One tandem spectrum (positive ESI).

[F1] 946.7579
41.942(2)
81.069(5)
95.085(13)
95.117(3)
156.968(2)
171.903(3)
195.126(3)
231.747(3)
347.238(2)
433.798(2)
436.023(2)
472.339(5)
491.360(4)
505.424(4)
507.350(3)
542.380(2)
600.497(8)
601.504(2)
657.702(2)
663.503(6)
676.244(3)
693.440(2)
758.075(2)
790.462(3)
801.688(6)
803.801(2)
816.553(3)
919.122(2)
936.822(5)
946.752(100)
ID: Fragments with one fitting formula: 95.085 C7H11+, 81.069 C6H9+. No formula scored well. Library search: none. RT = 532 s

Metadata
Sample origin: Arabidopsis thaliana
Study design: Arabidopsis lines carrying introduced genes (lines 111 and 133) are compared with wild-type control plants by untargeted metabolomics and lipidomics.
Sample: genotype: transgenic line 133 (introduced gene); method: Q-TOF positive MS/MS
Dataset: Metabolomics Workbench ST000320 - GNPS - Single treatment gene impact on Arabidopsis metabolites
Repository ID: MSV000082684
